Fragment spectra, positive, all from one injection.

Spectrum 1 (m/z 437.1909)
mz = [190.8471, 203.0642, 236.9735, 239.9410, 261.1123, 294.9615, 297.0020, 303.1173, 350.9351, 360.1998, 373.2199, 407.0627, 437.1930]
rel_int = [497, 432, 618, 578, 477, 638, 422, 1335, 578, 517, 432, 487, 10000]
Best ion formula, uncertain: C24H30NaO6+. This scan alone may not settle the call. Elutes at 341 s.

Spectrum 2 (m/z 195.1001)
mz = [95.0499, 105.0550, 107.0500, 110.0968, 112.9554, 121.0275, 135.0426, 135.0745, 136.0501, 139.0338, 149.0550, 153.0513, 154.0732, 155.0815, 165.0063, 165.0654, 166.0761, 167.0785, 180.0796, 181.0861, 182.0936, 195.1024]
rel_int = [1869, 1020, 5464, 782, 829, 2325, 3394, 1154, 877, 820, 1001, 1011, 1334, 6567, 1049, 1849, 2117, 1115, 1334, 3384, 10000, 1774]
Best ion formula, uncertain: C11H15O3+. Possibly formed in the source. Elutes at 342 s.

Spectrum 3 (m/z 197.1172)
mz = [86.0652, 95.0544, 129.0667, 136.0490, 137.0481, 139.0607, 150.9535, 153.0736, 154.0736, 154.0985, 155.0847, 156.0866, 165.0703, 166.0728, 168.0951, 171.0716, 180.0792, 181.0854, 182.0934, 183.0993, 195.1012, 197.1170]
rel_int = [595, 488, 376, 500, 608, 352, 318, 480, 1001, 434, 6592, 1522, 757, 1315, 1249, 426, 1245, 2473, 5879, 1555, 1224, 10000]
Composition C11H17O3+; not identified further. Possibly formed in the source. Elutes at 343 s.

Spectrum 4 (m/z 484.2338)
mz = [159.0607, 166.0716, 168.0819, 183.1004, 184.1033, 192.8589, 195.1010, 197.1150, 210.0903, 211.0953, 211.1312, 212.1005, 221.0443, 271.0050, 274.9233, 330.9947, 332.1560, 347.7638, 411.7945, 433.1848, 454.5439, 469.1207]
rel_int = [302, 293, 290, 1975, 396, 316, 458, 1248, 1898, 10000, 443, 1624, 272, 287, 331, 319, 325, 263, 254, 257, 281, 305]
ion = ["", "", "", "C10H15O3+", "", "", "C11H15O3+", "C9H15N3O2+•", "C14H12NO+", "C9H13N3O3+•", "", "", "", "", "", "", "", "", "", "", "", ""]
Tentatively CN(C(=O)Oc1cccc(-c2ccc(N3CCOCC3)cc2)c1)C1(c2ccnc(C#N)n2)CCCC1 or a related isomer (C28H29N5O3, [M+H]+). (p = 0.50). Elutes at 346 s.

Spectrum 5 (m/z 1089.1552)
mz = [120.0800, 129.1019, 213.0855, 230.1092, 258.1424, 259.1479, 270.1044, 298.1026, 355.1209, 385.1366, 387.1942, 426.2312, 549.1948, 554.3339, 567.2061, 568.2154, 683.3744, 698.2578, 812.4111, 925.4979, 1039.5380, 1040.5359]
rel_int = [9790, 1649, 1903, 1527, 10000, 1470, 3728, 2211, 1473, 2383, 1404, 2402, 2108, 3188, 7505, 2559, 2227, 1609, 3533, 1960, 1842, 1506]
Fragments with one fitting formula: 129.1019 C6H13N2O+, 120.0800 C8H10N+. Often a marker: 120.0800 (phenylalanine immonium); isomers are possible. Elutes at 353 s.

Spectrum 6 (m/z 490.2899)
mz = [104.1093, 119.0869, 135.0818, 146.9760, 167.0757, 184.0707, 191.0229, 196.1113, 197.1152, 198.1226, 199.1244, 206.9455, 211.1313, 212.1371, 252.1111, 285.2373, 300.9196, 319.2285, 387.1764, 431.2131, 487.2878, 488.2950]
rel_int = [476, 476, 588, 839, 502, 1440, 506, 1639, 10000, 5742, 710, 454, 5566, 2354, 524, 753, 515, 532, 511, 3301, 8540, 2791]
ion = ["", "", "", "", "", "", "", "C14H14N+", "C9H18NaO3+", "", "", "", "", "", "", "", "", "", "", "", "", ""]
[M+Na]+ of LPC 14:0, C22H46NO7P. This scan alone may not settle the call. (p = 0.90). Elutes at 356 s.

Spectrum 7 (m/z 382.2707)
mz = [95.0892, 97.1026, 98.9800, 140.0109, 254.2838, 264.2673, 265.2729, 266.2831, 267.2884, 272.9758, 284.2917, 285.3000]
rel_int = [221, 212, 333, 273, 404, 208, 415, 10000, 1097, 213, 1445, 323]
Composition C18H41NO5P+; not identified further. Elutes at 359 s.

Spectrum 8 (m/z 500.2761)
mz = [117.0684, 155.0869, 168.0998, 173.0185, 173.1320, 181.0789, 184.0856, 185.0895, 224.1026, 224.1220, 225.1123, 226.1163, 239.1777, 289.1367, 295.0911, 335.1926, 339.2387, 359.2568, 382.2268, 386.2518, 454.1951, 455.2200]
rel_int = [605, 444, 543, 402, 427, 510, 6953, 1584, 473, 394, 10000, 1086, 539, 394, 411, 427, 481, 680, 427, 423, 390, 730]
ion = ["", "", "", "", "C13H17+", "", "C11H10N3+", "", "", "", "C13H13N4+", "", "C18H23+", "", "", "", "", "", "C26H28N3+ (loss of C2H6N4O2)", "", "", "C26H27N6O2+ (loss of C2H7N)"]
Best ion formula, uncertain: C28H34N7O2+. (p = 0.66). Elutes at 359 s.
Possible structures for C28H33N7O2 [M+H]+ (probability): osimertinib, C=CC(=O)Nc1cc(Nc2nccc(-c3cn(C)c4ccccc34)n2)c(OC)cc1N(C)CCN(C)C (11%); none of these (89%)

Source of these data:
Species: Mus musculus
Instrument: impact
Study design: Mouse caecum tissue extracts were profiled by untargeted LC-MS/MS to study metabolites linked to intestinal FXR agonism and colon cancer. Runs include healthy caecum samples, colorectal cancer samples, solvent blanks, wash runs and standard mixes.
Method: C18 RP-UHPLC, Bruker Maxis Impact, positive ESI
Material: caecum tissue
Extract: methanol-water (1:1)
Health: colorectal cancer
Dataset: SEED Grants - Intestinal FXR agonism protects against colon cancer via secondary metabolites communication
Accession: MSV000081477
